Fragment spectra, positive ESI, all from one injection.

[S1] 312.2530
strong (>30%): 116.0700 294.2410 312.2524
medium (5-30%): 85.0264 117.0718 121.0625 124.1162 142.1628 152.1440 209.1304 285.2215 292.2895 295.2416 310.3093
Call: Ion C18H34NO3+, likely [M+H]+ of C18H33NO3; structure open. Estimated probability 0.76. Observed at 5.0 min.
Annotated peaks: 116.0700 = C5H10NO2+; 152.1440 = C10H18N+; 294.2410 = C18H32NO2+ loss of H2O; 312.2524 = C18H34NO3+ precursor

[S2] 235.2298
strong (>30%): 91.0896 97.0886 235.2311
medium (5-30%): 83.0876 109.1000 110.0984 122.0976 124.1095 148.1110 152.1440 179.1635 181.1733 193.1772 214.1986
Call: Not annotated. Observed at 5.0 min.

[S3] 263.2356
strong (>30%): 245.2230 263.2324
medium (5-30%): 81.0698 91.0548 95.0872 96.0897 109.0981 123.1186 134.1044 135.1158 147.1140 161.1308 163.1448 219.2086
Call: Small ions: 91.0548 C7H7+, 81.0698 C6H9+. Commonly read as 91.0548 (benzyl or tropylium), though other structures fit. Observed at 5.0 min.

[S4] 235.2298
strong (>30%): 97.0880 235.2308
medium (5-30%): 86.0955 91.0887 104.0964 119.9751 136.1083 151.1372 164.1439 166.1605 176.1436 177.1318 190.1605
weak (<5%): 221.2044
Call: Small ions: 164.1439 C11H18N+. Observed at 4.9 min.

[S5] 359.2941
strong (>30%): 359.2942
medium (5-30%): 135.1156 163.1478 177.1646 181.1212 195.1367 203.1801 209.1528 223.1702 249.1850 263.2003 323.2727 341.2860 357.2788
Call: [M+H-H2O]+ of C24H40O3; best candidate, uncertain: Lithocholic acid, CC(CCC(=O)O)C1CCC2C3CCC4CC(O)CCC4(C)C3CCC12C. Likely class: Steroids and steroid derivatives. Estimated probability 0.51. Observed at 5.0 min.
Annotated peaks: 135.1156 = C10H15+; 163.1478 = C12H19+; 181.1212 = C11H17O2+; 195.1367 = C12H19O2+; 203.1801 = C15H23+; 209.1528 = C13H21O2+; 223.1702 = C14H23O2+; 249.1850 = C16H25O2+; 263.2003 = C17H27O2+ loss of C7H12; 323.2727 = C24H35+ loss of 2 H2O; 359.2942 = C24H39O2+ precursor
Ranked candidates for C24H40O3 [M+H-H2O]+: Lithocholic acid, CC(CCC(=O)O)C1CCC2C3CCC4CC(O)CCC4(C)C3CCC12C 51%; CC(CCC(=O)O)C1CCC2C3CCC4(O)CCCCC4(C)C3CCC12C 4%; CC(CCC(=O)O)C1CCC2C3CCC4CCCC(O)C4(C)C3CCC12C 4%; other 41%

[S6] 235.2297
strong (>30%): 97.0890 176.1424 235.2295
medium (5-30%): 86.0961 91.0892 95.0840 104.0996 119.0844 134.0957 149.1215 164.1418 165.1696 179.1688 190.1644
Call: Not annotated. Observed at 4.9 min.

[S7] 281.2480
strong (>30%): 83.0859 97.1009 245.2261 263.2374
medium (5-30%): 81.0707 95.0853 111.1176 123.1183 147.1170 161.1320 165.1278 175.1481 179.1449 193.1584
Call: Ion C18H33O2+, likely [M+H]+ of C18H32O2; structure open. Likely class: Fatty Acyls. Estimated probability 0.83. Observed at 5.0 min.
Annotated peaks: 81.0707 = C6H9+; 83.0859 = C6H11+; 95.0853 = C7H11+; 97.1009 = C7H13+; 111.1176 = C8H15+; 147.1170 = C11H15+; 165.1278 = C11H17O+; 193.1584 = C13H21O+ loss of C5H12O; 245.2261 = C18H29+ loss of 2 H2O; 263.2374 = C18H31O+ loss of H2O

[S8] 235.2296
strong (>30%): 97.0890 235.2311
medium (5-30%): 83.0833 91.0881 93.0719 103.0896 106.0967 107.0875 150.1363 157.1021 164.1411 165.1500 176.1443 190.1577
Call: Unassigned. Observed at 4.9 min.

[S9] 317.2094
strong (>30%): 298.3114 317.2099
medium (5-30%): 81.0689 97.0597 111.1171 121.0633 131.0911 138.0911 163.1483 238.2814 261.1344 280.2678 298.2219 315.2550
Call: Ion formula C18H30NaO3+; adduct and structure open. Another ion of the same compound would help confirm this. Observed at 5.0 min.

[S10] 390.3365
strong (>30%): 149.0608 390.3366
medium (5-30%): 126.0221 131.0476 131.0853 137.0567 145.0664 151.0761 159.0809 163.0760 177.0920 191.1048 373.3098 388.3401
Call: Ion formula C25H44NO2+; adduct and structure open. This scan alone may not settle the call. Observed at 5.0 min.

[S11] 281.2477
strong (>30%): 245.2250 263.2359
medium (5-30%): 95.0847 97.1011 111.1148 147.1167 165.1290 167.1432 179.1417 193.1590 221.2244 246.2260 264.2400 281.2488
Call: Ion C18H33O2+, likely [M+H]+ of C18H32O2; structure open. Likely class: Fatty Acyls. Estimated probability 0.82. Observed at 5.0 min.
Annotated peaks: 95.0847 = C7H11+; 97.1011 = C7H13+; 147.1167 = C11H15+; 167.1432 = C11H19O+; 179.1417 = C12H19O+; 193.1590 = C13H21O+ loss of C5H12O; 221.2244 = C16H29+ loss of C2H4O2; 245.2250 = C18H29+ loss of 2 H2O; 263.2359 = C18H31O+ loss of H2O; 281.2488 = C18H33O2+ precursor

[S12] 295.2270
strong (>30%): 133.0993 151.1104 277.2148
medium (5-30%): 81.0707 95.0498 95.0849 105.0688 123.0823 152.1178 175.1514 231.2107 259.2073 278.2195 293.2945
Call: A weak lead: FA 18:3;O, C18H30O3, [M+H]+. Estimated probability 0.56. Observed at 5.0 min.
Annotated peaks: 81.0707 = C6H9+; 95.0498 = C6H7O+; 95.0849 = C7H11+; 105.0688 = C8H9+; 151.1104 = C10H15O+; 231.2107 = C17H27+ loss of CH2O2 + H2O; 277.2148 = C18H29O2+ loss of H2O

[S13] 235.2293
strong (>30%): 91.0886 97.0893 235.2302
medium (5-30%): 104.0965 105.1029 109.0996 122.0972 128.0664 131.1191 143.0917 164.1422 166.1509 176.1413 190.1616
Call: Not annotated. Observed at 5.0 min.

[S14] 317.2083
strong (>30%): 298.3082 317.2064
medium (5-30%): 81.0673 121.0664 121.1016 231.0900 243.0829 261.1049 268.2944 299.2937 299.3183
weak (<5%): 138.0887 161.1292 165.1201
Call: Ion formula C18H30NaO3+; adduct and structure open. Another ion of the same compound would help confirm this. Observed at 5.0 min.

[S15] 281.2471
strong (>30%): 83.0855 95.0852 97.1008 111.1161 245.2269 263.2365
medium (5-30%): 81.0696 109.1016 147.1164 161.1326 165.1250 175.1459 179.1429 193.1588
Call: Ion C18H33O2+, likely [M+H]+ of C18H32O2; structure open. Estimated probability 0.84. Observed at 5.0 min.
Annotated peaks: 81.0696 = C6H9+; 83.0855 = C6H11+; 95.0852 = C7H11+; 97.1008 = C7H13+; 109.1016 = C8H13+; 111.1161 = C8H15+; 147.1164 = C11H15+; 179.1429 = C12H19O+; 193.1588 = C13H21O+ loss of C5H12O; 245.2269 = C18H29+ loss of 2 H2O; 263.2365 = C18H31O+ loss of H2O

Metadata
Organism or sample type: Homo sapiens
Mass spectrometer: maXis
Material: feces
Extract: methanol-water (1:1)
Method: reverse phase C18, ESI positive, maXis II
Clinical group: healthy
Data set: twin study
MassIVE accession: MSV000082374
